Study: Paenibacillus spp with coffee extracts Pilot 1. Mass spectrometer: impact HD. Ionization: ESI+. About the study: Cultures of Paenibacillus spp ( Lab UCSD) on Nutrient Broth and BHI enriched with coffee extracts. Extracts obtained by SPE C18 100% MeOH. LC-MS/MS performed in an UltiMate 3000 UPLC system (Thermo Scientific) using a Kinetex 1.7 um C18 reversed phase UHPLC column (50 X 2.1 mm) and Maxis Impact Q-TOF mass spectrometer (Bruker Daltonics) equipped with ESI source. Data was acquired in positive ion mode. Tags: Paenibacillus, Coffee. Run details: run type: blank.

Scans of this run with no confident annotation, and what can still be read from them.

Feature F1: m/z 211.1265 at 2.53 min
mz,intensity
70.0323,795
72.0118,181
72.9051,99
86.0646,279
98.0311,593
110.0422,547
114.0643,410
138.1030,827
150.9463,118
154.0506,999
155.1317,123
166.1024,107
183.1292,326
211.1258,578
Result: No formula scored well. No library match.

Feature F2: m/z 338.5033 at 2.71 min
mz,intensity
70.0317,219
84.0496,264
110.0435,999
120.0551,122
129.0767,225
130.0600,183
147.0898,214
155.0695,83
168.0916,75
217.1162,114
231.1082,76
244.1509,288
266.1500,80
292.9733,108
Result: Low-mass fragments fit 120.0551 C6H6N3+. No formula scored well. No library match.

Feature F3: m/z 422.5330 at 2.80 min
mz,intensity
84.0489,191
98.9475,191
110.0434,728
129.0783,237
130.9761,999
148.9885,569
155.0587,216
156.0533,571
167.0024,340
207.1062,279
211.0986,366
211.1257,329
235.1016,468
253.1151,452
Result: Likely inorganic or metal-containing ion. This scan alone may not settle the call. (p = 0.75)

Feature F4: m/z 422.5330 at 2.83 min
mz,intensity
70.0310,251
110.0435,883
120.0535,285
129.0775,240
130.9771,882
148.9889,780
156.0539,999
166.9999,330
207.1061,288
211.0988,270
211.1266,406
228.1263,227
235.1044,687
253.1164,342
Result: Likely inorganic or metal-containing ion. This scan alone may not settle the call. (p = 0.77)

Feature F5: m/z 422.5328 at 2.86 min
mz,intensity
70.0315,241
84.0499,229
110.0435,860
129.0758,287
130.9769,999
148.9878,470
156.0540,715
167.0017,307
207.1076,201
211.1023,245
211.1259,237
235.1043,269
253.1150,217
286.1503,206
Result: Likely inorganic or metal-containing ion. This scan alone may not settle the call. (p = 0.78)

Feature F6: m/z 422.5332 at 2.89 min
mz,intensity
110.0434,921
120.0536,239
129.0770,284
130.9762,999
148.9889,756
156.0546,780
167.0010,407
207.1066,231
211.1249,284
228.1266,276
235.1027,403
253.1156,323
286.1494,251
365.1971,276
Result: Likely inorganic or metal-containing ion. This scan alone may not settle the call. (p = 0.78)

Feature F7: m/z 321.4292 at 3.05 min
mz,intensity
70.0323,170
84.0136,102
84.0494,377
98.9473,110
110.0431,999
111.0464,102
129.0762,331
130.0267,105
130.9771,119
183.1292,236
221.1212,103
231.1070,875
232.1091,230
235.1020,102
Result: No formula scored well. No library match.

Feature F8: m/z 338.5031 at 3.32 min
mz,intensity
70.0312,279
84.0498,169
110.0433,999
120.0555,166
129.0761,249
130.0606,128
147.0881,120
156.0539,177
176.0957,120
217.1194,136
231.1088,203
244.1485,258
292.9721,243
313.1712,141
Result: Low-mass fragments fit 120.0555 C6H6N3+. No formula scored well. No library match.
